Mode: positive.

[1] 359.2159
43.0538 100 C3H7+
139.8456 13
177.0696 13
206.0799 13
230.9770 13
244.8424 13
Assignment: Best ion formula, uncertain: C20H32NaO4+. Retention 1716 s. Collision energy 20.

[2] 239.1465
45.0329 100 C2H5O+
58.8987 3
84.0145 16
179.9717 10
232.8871 3
Assignment: Best ion formula, uncertain: C10H23O6+. Retention 1716 s. Collision energy 20.
Chance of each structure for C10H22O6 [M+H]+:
- pentaethylene glycol, OCCOCCOCCOCCOCCO (10%)
- COCCOCCOCOCCOCCO (in silico) (5%)
- something else (85%)

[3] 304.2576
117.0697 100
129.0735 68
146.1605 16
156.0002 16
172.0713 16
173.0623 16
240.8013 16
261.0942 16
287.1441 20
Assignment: Best ion formula, uncertain: C18H35NNaO+. This ion alone may not settle the call. Much of the strong signal is not assigned to this ion. Retention 1716 s. Collision energy 20.

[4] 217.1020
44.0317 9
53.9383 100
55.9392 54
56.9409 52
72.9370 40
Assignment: Reads as inorganic or metal-containing ion. A better scan would help confirm this. Retention 1717 s. Collision energy 20.

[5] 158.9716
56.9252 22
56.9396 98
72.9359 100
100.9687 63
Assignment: Reads as inorganic or metal-containing ion. Retention 1717 s. Collision energy 20.

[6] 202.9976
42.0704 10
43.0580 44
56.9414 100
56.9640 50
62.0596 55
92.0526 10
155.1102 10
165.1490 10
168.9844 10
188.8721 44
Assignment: Precursor loses C6H10O4 to 56.9414. No formula scored well. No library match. Retention 1718 s. Collision energy 20.

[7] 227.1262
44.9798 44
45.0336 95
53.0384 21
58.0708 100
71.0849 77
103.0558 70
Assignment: Fragments with one fitting formula: 71.0849 C5H11+, 53.0384 C4H5+, 45.0336 C2H5O+. No formula scored well. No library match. Retention 1718 s. Collision energy 20.

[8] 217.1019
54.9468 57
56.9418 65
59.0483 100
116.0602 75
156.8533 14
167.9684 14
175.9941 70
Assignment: Reads as inorganic or metal-containing ion. A better scan would help confirm this. Retention 1718 s. Collision energy 20.

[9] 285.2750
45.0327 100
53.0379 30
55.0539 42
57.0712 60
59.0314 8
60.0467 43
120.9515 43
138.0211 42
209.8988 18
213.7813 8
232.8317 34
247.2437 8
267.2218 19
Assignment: Best ion formula, uncertain: C18H37O2+. A better scan would help confirm this. Retention 1718 s. Collision energy 20.

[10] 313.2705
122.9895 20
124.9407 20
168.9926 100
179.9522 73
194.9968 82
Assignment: Ion formula C19H37O3+; adduct and structure open. A better scan would help confirm this. Much of the strong signal is not assigned to this ion. Retention 1719 s. Collision energy 20.

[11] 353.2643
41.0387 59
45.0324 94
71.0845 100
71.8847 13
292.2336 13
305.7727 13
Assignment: Fragments with one fitting formula: 71.0845 C5H11+, 41.0387 C3H5+. No formula scored well. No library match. Retention 1719 s. Collision energy 20.

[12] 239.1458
45.0333 100 C2H5O+
57.0701 25 C4H9+
73.0283 50 C3H5O2+
142.8616 7
163.9720 31
Assignment: Ion C10H23O6+, likely [M+H]+ of C10H22O6; structure open. A better scan would help confirm this. Retention 1719 s. Collision energy 20.
Chance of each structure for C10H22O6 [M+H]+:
- pentaethylene glycol, OCCOCCOCCOCCOCCO (46%)
- something else (54%)

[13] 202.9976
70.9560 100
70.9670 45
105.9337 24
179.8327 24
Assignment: Reads as inorganic or metal-containing ion. Retention 1719 s. Collision energy 20.

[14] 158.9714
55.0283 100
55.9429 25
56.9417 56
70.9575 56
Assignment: Reads as inorganic or metal-containing ion. Retention 1720 s. Collision energy 20.

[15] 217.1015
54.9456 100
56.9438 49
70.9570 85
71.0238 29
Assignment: Reads as inorganic or metal-containing ion. A better scan would help confirm this. Retention 1720 s. Collision energy 20.

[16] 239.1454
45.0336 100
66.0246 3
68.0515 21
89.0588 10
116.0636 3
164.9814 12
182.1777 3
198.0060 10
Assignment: Fragments with one fitting formula: 45.0336 C2H5O+. No formula scored well. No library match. Retention 1720 s. Collision energy 20.

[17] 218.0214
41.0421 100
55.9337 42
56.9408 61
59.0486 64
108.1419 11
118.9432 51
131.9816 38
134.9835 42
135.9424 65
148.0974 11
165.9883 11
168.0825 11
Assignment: Reads as inorganic or metal-containing ion. A better scan would help confirm this. Retention 1720 s. Collision energy 20.

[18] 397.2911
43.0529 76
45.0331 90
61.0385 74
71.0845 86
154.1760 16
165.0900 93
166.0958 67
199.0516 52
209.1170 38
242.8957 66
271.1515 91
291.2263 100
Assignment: Fragments with one fitting formula: 166.0958 C8H12N3O+, 165.0900 C10H13O2+, 71.0845 C5H11+, 45.0331 C2H5O+. No formula scored well. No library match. Retention 1721 s. Collision energy 20.

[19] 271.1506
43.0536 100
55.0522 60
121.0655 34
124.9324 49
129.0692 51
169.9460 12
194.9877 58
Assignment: Fragments with one fitting formula: 129.0692 C10H9+, 43.0536 C3H7+. No formula scored well. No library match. Retention 1721 s. Collision energy 20.

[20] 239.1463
40.9694 16
45.0334 100 C2H5O+
60.0892 4
118.9874 12
Assignment: Ion C10H23O6+, likely [M+H]+ of C10H22O6; structure open. Likely class: Organooxygen compounds. A better scan would help confirm this. Retention 1721 s. Collision energy 20.
Chance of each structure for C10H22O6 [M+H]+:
- pentaethylene glycol, OCCOCCOCCOCCOCCO (11%)
- something else (89%)

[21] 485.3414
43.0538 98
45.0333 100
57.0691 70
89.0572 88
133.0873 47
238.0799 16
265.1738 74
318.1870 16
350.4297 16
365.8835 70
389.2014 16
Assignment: Fragments with one fitting formula: 57.0691 C4H9+, 45.0333 C2H5O+, 43.0538 C3H7+. No formula scored well. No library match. Retention 1721 s. Collision energy 20.

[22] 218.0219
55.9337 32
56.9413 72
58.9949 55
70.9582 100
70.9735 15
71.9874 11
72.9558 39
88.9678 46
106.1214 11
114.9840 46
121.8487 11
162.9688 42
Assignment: Reads as inorganic or metal-containing ion. Retention 1721 s. Collision energy 20.

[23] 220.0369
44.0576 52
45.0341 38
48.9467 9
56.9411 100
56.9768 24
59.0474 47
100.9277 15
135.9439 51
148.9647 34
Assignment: Reads as inorganic or metal-containing ion. Retention 1722 s. Collision energy 20.

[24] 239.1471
45.0329 100 C2H5O+
53.0377 58 C4H5+
57.0697 51 C4H9+
83.0211 45
86.9525 35
177.9869 11
Assignment: Ion C10H23O6+, likely [M+H]+ of C10H22O6; structure open. Likely class: Organooxygen compounds. A better scan would help confirm this. Retention 1722 s. Collision energy 20.
Chance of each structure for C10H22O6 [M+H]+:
- pentaethylene glycol, OCCOCCOCCOCCOCCO (26%)
- something else (74%)

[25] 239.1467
45.0333 100 C2H5O+
51.9390 36
61.0275 56 C2H5O2+
72.9374 42
101.8519 8
164.9837 35
169.1970 8
197.0256 8
234.1794 8
Assignment: Ion C10H23O6+, likely [M+H]+ of C10H22O6; structure open. Likely class: Organooxygen compounds. A better scan would help confirm this. Retention 1722 s. Collision energy 20.
Chance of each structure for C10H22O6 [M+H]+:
- pentaethylene glycol, OCCOCCOCCOCCOCCO (11%)
- something else (89%)

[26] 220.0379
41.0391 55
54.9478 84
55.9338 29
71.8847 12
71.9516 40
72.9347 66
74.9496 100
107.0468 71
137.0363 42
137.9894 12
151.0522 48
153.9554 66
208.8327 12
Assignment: Reads as inorganic or metal-containing ion. Retention 1723 s. Collision energy 20.

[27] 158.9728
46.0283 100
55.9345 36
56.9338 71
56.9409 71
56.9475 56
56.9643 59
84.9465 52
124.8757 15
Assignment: Reads as inorganic or metal-containing ion. Retention 1723 s. Collision energy 20.

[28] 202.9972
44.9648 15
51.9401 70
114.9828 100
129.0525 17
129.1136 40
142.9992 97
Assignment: Reads as inorganic or metal-containing ion. A better scan would help confirm this. Retention 1723 s. Collision energy 20.

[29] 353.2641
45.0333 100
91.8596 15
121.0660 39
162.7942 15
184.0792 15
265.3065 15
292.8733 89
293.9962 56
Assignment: Best ion formula, uncertain: C19H38NaO4+. This ion alone may not settle the call. Much of the strong signal is not assigned to this ion. Retention 1723 s. Collision energy 20.

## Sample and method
Organism or sample type: Homo sapiens
Acquired on: Bruker TIMS tof MS
Material: urine
Extract: FASP residue (concentrate)
Sample: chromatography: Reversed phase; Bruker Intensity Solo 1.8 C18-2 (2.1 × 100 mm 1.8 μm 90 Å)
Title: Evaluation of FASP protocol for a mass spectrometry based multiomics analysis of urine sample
